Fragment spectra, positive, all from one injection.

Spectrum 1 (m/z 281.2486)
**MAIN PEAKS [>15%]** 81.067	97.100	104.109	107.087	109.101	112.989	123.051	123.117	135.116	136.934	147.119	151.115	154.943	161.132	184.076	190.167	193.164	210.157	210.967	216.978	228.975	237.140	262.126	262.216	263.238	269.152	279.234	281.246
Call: Precursor loses H2O to 263.238. Low-mass fragments fit 123.117 C9H15+, 109.101 C8H13+, 107.087 C8H11+. Elutes at 471 s.

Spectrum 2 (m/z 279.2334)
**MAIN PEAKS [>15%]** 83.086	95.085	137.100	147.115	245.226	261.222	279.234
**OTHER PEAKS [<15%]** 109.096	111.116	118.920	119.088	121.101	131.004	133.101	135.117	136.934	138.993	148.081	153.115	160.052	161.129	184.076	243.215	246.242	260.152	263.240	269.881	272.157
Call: Precursor loses H2O to 261.222. Low-mass fragments fit 135.117 C10H15+, 133.101 C10H13+, 121.101 C9H13+, 111.116 C8H15+, 83.086 C6H11+. Elutes at 472 s.

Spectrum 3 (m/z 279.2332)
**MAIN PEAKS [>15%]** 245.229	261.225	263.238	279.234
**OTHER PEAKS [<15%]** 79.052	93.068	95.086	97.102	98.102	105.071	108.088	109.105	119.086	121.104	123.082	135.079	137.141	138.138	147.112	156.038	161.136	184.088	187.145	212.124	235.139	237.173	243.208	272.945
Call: Main product ions: 97.102 C7H13+, 95.086 C7H11+. The ion is C18H31O2+. Elutes at 474 s.

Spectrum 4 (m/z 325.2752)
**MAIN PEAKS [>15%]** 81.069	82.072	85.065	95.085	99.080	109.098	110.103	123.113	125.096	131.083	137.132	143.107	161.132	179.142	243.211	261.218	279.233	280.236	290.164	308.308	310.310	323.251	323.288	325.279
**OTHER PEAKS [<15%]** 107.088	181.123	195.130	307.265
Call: Precursor loses H2O to 307.265, C2H6O to 279.233. The ion is C20H37O3+. A better scan would help confirm this. Elutes at 471 s.

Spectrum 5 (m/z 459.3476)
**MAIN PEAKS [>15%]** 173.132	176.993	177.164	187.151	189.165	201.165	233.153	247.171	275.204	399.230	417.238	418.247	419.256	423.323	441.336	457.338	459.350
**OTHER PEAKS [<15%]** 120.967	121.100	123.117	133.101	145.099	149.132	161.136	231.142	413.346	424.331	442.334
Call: Precursor loses H2O to 441.336. Fragment formulas: 441.336 C29H45O3+, 247.171 C16H23O2+, 201.165 C15H21+, 177.164 C13H21+. The ion is C29H47O4+. Elutes at 464 s.

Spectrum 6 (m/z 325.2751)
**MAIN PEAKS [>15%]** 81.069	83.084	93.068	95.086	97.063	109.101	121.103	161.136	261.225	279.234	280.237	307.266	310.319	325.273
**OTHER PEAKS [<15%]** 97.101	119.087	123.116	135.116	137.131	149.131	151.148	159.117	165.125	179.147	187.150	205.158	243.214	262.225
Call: Precursor loses H2O to 307.266, C2H6O to 279.234. The ion is C20H37O3+. A better scan would help confirm this. Elutes at 472 s.

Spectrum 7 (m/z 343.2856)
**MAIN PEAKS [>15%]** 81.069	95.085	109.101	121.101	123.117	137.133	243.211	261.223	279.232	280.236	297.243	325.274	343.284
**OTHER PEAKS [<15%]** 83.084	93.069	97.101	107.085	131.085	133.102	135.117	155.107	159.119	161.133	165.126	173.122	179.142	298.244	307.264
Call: Precursor loses H2O to 325.274, C2H6O to 297.243. Fragments: 297.243 C18H33O3+, 279.232 C18H31O2+, 261.223 C18H29O+. C20H39O4+; most likely C20H38O4 as [M+H]+. No structure assigned. Class: Fatty Acyls. Estimated probability 0.83. Elutes at 472 s.

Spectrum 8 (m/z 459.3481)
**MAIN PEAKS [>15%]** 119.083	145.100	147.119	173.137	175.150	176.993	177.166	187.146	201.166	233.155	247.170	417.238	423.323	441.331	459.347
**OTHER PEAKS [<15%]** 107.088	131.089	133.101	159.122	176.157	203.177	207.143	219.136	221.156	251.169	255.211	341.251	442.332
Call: Main product ions: 247.170 C16H23O2+, 201.166 C15H21+. Tentative composition C29H47O4+. Elutes at 465 s.

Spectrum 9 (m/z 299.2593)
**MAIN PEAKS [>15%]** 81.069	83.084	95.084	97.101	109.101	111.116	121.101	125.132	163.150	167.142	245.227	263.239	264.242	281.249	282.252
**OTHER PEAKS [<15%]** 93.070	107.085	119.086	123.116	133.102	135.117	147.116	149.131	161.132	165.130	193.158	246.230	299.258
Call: Precursor loses H2O to 281.249, 2 H2O to 263.239, 3 H2O to 245.227. Fragment formulas: 281.249 C18H33O2+, 263.239 C18H31O+, 245.227 C18H29+, 111.116 C8H15+, 109.101 C8H13+, 97.101 C7H13+. The ion is C18H35O3+. Estimated probability 1.00. Elutes at 462 s.

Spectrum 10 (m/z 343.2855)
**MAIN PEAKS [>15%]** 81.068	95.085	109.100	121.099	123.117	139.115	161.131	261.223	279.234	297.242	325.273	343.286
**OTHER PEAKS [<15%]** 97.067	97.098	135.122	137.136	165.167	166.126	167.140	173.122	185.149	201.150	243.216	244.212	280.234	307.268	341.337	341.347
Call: The ion is C20H39O4+. A better scan would help confirm this. Estimated probability 0.94. Elutes at 470 s.
Chance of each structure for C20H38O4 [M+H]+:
18-ethoxy-18-oxooctadecanoic acid, CCOC(=O)CCCCCCCCCCCCCCCCC(=O)O: 0.07
Dimethyl octadecanedioate, COC(=O)CCCCCCCCCCCCCCCCC(=O)OC: 0.05
something else: 0.88

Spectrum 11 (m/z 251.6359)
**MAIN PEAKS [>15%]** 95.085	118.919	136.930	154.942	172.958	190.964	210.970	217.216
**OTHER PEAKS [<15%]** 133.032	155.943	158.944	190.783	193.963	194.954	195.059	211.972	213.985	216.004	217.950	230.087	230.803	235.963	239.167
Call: Likely inorganic or metal-containing ion. A better scan would help confirm this. Estimated probability 0.66. Elutes at 475 s.

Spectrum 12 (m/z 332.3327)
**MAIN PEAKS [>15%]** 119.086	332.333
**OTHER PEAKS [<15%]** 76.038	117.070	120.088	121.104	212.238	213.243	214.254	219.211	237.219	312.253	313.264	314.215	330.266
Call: Fragment formulas: 219.211 C16H27+, 212.238 C14H30N+, 119.086 C9H11+, 117.070 C9H9+. Tentatively dodecyl-[(4-ethylphenyl)methyl]-dimethylazanium, CCCCCCCCCCCC[N+](C)(C)Cc1ccc(CC)cc1 or a related isomer (C23H42N, [M]+). Class: Benzene and substituted derivatives. Estimated probability 0.66. Elutes at 469 s.
Chance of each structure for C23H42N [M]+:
dodecyl-[(4-ethylphenyl)methyl]-dimethylazanium, CCCCCCCCCCCC[N+](C)(C)Cc1ccc(CC)cc1: 0.66
something else: 0.34

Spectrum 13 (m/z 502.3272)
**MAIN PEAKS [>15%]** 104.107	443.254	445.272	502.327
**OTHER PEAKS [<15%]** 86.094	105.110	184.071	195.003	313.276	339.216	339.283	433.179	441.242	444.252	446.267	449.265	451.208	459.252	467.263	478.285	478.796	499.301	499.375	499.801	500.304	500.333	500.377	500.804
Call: Precursor loses C4H8 to 446.267, C3H9N to 443.254. Tentatively the lipid LPC O-16:1 (C24H50NO6P, [M+Na]+). Estimated probability 0.64. Elutes at 467 s.

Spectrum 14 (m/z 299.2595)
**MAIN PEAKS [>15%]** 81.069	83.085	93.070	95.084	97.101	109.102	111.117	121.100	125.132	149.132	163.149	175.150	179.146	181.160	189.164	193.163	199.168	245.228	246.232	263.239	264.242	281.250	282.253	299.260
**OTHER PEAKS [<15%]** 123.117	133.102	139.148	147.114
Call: Precursor loses H2O to 281.250, 2 H2O to 263.239, 3 H2O to 245.228. Assigned ions: 281.250 C18H33O2+, 263.239 C18H31O+, 245.228 C18H29+, 111.117 C8H15+, 109.102 C8H13+, 97.101 C7H13+. C18H35O3+; most likely C18H34O3 as [M+H]+. No structure assigned. Estimated probability 0.72. Elutes at 463 s.
Chance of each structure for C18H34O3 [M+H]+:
FA 18:1+1O, CCCCCCCCC1OC1CCCCCCCC(=O)O: 0.13
9-Oxooctadecanoic acid, CCCCCCCCCC(=O)CCCCCCCC(=O)O: 0.04
10-Oxooctadecanoic acid, CCCCCCCCC(=O)CCCCCCCCC(=O)O: 0.04
something else: 0.79

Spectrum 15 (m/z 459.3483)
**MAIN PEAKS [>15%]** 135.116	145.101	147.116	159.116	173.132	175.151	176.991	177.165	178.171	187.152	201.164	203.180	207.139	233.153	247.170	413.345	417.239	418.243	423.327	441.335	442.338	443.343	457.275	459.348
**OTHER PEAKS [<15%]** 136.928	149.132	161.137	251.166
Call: Precursor loses 2 H2O to 423.327, CH2O2 to 413.345. The ion is C29H47O4+. A better scan would help confirm this. Elutes at 463 s.

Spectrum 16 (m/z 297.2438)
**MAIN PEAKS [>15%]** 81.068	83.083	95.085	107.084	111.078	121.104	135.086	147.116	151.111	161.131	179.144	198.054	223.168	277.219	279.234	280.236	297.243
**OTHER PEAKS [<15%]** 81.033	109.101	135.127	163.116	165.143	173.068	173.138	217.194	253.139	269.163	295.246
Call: Precursor loses H2O to 279.234. Fragment formulas: 279.234 C18H31O2+, 95.085 C7H11+. The ion is C18H33O3+. Elutes at 473 s.

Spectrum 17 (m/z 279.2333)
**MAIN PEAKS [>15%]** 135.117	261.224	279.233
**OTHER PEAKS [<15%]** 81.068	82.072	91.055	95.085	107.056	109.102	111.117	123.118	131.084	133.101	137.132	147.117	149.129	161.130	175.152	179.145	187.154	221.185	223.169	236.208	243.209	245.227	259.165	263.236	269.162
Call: Precursor loses H2O to 261.224. Peaks explained: 147.117 C11H15+, 135.117 C10H15+, 123.118 C9H15+, 91.055 C7H7+. The ion is C18H31O2+. Elutes at 473 s.

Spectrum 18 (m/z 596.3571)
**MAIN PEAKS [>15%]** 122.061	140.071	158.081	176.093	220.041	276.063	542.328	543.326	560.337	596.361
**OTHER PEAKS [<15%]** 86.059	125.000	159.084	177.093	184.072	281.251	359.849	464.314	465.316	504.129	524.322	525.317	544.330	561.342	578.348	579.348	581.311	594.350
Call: Precursor loses 2 H2O to 560.337, 3 H2O to 542.328. Low-mass fragments fit 122.061 C7H8NO+. Elutes at 469 s.

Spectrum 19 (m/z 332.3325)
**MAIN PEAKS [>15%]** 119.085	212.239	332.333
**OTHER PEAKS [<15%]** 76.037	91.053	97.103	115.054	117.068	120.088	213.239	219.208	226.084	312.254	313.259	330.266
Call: Tentatively dodecyl-[(4-ethylphenyl)methyl]-dimethylazanium, CCCCCCCCCCCC[N+](C)(C)Cc1ccc(CC)cc1 or a related isomer (C23H42N, [M]+). Class: Benzene and substituted derivatives. A better scan would help confirm this. Estimated probability 0.65. Elutes at 471 s.
Chance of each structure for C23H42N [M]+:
dodecyl-[(4-ethylphenyl)methyl]-dimethylazanium, CCCCCCCCCCCC[N+](C)(C)Cc1ccc(CC)cc1: 0.65
something else: 0.35

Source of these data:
Organism: Mus musculus
Mass spectrometer: maXis
Run details: material: feces; antibiotics: none; extract: ethanol-water (9:1); genotype: Cd8a knockout; health: NASH, CD8KO; treatment: normal chow diet; time: 6 months; method: reverse phase C18, ESI positive, maXis Impact HD; strain: C57Bl/6
Project: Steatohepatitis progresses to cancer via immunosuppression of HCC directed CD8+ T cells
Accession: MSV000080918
